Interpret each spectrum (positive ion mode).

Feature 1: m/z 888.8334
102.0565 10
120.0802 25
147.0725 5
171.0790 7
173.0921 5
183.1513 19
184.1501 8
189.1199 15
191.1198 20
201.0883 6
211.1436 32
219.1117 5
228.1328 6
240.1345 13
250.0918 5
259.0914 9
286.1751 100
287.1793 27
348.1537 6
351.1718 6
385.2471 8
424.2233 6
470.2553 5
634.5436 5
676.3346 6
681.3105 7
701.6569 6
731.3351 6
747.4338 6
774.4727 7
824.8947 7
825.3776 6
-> Small ions: 173.0921 C7H13N2O3+, 120.0802 C8H10N+. Possible markers: 120.0802 (phenylalanine immonium). No formula scored well. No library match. Observed at 216 s.

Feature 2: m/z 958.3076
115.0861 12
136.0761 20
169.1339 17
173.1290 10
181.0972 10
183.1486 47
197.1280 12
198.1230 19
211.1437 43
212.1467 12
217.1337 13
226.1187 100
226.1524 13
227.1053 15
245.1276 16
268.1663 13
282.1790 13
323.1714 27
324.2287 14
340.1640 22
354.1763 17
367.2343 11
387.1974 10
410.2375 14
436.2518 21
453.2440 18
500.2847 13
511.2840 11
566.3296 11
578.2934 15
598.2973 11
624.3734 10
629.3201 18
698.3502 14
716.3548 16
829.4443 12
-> Small ions: 169.1339 C9H17N2O+, 136.0761 C8H10NO+, 115.0861 C5H11N2O+. Possible markers: 136.0761 (tyrosine immonium). No formula scored well. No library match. Observed at 301 s.

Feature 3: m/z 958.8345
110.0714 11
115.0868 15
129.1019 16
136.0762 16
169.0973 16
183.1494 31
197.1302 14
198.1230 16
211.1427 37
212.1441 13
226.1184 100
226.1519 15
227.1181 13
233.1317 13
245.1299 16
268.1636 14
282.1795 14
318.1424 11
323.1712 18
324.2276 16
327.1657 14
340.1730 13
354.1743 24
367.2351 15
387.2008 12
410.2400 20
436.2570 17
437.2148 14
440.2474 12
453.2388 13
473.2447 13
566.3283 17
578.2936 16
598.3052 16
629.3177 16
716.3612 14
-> Small ions: 169.0973 C8H13N2O2+, 136.0762 C8H10NO+, 115.0868 C5H11N2O+. Possible markers: 136.0762 (tyrosine immonium). No formula scored well. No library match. Observed at 307 s.

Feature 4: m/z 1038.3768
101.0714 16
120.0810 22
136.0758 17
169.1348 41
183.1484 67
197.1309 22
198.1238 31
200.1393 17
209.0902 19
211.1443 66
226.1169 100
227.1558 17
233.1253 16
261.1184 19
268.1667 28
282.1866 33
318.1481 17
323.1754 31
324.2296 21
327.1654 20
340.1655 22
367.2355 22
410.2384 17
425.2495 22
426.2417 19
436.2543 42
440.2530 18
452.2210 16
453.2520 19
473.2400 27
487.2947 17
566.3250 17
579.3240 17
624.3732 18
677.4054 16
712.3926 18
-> Small ions: 136.0758 C8H10NO+, 120.0810 C8H10N+, 101.0714 C4H9N2O+. Possible markers: 136.0758 (tyrosine immonium), 120.0810 (phenylalanine immonium). No formula scored well. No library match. Observed at 311 s.

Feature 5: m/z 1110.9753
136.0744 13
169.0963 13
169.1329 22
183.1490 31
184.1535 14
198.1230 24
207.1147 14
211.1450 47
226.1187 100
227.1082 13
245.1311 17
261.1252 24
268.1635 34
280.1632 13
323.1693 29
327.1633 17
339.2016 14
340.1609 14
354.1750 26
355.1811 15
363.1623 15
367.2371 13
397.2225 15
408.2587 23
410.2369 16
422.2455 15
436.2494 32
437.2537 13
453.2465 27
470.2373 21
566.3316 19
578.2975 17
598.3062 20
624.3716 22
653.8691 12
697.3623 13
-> No formula scored well. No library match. Observed at 314 s.

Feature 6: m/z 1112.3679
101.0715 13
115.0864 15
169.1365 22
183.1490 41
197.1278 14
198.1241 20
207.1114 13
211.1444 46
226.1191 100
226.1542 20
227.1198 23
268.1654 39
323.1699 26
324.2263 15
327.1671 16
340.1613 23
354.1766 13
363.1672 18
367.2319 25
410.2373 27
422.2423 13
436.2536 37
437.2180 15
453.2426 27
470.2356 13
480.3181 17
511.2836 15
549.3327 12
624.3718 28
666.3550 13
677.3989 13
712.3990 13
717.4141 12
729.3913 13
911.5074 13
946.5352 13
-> Small ions: 115.0864 C5H11N2O+, 101.0715 C4H9N2O+. No formula scored well. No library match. Observed at 320 s.

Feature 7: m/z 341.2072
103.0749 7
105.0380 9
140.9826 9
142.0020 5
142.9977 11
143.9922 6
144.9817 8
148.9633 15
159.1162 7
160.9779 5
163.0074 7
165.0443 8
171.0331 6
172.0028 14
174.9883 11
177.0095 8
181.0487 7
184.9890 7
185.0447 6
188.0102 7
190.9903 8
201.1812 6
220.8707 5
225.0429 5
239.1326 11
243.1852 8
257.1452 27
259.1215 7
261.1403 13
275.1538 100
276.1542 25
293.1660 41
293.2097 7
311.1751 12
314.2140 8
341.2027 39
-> Small ions: 159.1162 C12H15+, 142.9977 C5H3O5+. No formula scored well. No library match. Observed at 421 s.

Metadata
Species: Homo sapiens
Mass spectrometer: maXis
This injection: material: breast milk; clinical group: healthy; extract: methanol-water (4:1); method: positive ESI, C18 RP-UPLC, maXis Impact, 10 uL injection
Accession: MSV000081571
